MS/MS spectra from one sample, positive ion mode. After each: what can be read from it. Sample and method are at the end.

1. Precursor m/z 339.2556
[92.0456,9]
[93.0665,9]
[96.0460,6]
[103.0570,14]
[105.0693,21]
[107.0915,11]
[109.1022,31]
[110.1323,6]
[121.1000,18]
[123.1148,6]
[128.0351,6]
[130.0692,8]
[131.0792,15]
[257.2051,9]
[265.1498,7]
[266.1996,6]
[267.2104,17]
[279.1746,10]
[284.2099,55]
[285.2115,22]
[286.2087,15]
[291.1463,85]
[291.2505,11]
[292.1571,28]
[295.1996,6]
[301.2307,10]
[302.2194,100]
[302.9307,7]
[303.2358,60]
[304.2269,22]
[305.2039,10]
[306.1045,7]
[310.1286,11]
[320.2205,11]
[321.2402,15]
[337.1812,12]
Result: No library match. No confident formula. Losses from the precursor: 2 H2O to 303.2358, CH4S to 291.2505. Low-mass fragments fit 109.1022 C8H13+. tR 18.1 min.

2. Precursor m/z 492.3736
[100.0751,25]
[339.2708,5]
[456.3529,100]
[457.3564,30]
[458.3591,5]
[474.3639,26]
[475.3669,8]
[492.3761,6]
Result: Likely formula C29H49NO5 ([M+H]+, ion C29H50NO5+). Class: Steroids and steroid derivatives. Confidence 0.88. tR 18.1 min.
Annotated peaks: 474.3639 = C29H48NO4+ loss of H2O; 456.3529 = C29H46NO3+ loss of 2 H2O; 100.0751 = C5H10NO+
Ranked candidates for C29H49NO5 [M+H]+: 0.06 CC(CCC(=O)NCCCCC(=O)O)C1CCC2C3CC(O)C4CC(O)CCC4(C)C3CCC12C (in silico); 0.04 Val-UDCA, CC(C)C(NC(=O)CCC(C)C1CCC2C3C(O)CC4CC(O)CCC4(C)C3CCC12C)C(=O)O; 0.90 none of these

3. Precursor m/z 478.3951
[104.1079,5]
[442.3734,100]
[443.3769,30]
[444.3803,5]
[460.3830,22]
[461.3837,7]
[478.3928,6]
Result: Ion formula probably C29H52NO4+. Confidence 0.80. tR 18.2 min.
Annotated peaks: 478.3928 = C29H52NO4+ (precursor); 460.3830 = C29H50NO3+ loss of H2O; 442.3734 = C29H48NO2+ loss of 2 H2O; 104.1079 = C5H14NO+

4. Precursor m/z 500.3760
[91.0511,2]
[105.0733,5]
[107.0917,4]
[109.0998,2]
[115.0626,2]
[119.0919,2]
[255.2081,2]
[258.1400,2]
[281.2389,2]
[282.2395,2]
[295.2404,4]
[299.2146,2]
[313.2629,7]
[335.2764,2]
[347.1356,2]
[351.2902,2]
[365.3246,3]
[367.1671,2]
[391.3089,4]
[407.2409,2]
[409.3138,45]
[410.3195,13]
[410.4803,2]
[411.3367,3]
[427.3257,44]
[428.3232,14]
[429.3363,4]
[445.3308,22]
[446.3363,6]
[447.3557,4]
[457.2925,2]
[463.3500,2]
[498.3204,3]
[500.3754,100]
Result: Likely formula C29H51NO4 ([M+Na]+, ion C29H51NNaO4+). This ion alone may not settle the call. Confidence 0.70. tR 18.2 min.
Annotated peaks: 500.3754 = C29H51NNaO4+ (precursor); 427.3257 = C28H43O3+ loss of CH8NNaO; 409.3138 = C28H41O2+ loss of CH10NNaO2; 365.3246 = C27H41+ loss of C2H10NNaO4; 282.2395 = C15H33NNaO2+

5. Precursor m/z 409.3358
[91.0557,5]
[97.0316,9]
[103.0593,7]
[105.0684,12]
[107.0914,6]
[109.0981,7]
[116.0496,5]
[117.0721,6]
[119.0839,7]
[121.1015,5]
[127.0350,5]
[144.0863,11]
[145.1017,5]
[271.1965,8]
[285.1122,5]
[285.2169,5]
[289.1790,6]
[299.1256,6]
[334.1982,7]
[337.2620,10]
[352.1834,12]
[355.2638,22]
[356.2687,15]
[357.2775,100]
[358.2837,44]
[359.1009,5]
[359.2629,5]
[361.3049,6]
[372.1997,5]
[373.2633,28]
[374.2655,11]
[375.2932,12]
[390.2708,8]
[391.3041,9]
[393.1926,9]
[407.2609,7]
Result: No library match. Tentative formulas, best first: C25H45O4+ (score 0.11, explains 40%). tR 18.2 min.

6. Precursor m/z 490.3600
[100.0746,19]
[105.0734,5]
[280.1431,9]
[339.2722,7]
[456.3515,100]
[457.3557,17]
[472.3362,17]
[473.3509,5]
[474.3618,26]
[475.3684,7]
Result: Composition C29H48NO5+; not identified further. tR 18.2 min.

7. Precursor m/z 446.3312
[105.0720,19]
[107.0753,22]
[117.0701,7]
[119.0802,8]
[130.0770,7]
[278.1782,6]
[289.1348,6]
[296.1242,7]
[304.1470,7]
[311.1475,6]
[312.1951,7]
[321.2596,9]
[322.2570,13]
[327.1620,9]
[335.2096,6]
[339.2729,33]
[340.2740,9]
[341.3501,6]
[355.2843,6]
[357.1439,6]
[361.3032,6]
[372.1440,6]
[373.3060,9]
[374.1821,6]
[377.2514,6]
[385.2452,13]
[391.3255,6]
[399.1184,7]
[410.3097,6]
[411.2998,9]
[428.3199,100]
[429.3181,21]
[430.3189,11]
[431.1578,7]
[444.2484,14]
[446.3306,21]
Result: Ion formula probably C27H44NO4+. Much of the strong signal is not assigned to this ion. tR 18.3 min.

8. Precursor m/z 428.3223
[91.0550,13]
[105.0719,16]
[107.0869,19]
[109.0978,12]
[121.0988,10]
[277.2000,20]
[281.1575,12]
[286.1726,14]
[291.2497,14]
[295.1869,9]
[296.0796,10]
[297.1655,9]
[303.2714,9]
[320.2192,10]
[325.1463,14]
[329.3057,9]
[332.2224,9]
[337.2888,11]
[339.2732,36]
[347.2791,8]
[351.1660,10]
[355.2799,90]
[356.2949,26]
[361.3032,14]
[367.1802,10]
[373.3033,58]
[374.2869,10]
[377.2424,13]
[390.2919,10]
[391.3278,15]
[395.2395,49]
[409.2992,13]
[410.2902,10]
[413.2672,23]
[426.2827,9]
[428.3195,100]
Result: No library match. No confident formula. Losses from the precursor: 3 H2O to 374.2869. Low-mass fragments fit 107.0869 C8H11+. tR 18.3 min.

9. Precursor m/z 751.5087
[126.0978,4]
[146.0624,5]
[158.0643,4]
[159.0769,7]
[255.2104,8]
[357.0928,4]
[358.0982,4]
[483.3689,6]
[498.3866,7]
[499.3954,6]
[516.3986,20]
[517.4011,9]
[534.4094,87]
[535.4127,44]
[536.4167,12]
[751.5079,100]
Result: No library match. Tentative formulas, best first: C41H72N2O8P+ (score 0.20, explains 93%). tR 18.3 min.

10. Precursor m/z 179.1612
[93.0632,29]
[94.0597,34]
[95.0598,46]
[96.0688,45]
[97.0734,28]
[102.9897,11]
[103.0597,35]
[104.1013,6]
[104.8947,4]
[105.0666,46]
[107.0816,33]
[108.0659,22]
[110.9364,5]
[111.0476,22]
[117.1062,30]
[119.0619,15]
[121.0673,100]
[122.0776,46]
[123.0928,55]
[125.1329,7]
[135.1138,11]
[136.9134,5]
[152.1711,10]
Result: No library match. No confident formula. tR 18.4 min.

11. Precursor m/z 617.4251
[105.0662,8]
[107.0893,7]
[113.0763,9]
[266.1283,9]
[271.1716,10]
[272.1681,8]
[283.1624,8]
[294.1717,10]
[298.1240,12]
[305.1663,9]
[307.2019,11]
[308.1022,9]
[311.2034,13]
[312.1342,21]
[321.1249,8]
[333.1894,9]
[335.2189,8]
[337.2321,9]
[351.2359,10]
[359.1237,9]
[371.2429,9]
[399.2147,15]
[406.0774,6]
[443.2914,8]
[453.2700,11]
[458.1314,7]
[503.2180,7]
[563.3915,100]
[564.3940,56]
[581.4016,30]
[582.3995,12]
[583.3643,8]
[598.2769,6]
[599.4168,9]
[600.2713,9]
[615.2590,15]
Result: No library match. No confident formula. Losses from the precursor: 2 H2O to 581.4016, 3 H2O to 563.3915. tR 18.4 min.

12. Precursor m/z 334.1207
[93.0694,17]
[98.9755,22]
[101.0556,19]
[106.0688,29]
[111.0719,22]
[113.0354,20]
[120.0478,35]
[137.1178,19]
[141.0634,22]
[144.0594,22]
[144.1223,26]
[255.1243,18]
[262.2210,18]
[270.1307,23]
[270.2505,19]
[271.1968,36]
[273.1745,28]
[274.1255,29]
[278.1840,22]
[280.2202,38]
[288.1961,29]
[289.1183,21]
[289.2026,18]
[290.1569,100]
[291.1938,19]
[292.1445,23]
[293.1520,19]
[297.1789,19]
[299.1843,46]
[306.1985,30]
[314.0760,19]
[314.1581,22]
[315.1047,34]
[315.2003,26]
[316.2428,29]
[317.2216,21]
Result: Ion formula probably C17H17N3NaO3+. This ion alone may not settle the call. Much of the strong signal is not assigned to this ion. tR 18.4 min.

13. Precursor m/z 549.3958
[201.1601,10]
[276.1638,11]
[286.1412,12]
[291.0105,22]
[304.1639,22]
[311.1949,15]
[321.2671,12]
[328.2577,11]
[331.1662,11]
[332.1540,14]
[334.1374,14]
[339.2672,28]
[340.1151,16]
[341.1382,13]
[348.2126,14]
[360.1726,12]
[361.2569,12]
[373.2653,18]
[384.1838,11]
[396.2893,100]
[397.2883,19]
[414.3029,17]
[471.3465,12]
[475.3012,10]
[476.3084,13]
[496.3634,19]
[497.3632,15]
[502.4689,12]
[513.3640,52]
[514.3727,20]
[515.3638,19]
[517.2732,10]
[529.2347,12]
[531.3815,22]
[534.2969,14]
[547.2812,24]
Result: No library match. No confident formula. Losses from the precursor: H2O to 531.3815, C6H6 to 471.3465. tR 18.5 min.

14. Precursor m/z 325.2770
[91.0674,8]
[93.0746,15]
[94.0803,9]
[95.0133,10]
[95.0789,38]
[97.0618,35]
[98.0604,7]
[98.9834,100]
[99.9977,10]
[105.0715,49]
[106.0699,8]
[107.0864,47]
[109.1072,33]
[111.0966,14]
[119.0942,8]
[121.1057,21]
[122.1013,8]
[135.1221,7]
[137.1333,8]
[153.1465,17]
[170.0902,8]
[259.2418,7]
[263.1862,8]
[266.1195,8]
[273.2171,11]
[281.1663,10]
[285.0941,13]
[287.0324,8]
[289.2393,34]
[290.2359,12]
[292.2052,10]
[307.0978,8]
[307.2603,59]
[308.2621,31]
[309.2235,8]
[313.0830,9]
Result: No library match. No confident formula. Low-mass fragments fit 137.1333 C10H17+, 107.0864 C8H11+. tR 18.6 min.

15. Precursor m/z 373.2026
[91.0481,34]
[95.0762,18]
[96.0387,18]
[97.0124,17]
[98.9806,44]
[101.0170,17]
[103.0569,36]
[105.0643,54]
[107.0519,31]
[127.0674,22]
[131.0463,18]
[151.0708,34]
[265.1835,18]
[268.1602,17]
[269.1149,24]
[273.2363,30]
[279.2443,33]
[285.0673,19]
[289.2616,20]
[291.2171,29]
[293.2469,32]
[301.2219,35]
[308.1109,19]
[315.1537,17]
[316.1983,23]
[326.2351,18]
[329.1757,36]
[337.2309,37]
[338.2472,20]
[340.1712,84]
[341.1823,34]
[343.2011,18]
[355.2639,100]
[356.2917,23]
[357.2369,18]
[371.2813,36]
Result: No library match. No confident formula. Losses from the precursor: SO3 to 293.2469. Low-mass fragments fit 105.0643 C3H9N2O2+. tR 18.6 min.

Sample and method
Species: Micromonospora craterilacus
Instrument: micrOTOF-Q II
Preparation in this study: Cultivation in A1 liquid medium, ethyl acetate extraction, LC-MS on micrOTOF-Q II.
Material: culture extract
Medium: A1 liquid medium
Extract: ethyl acetate
Data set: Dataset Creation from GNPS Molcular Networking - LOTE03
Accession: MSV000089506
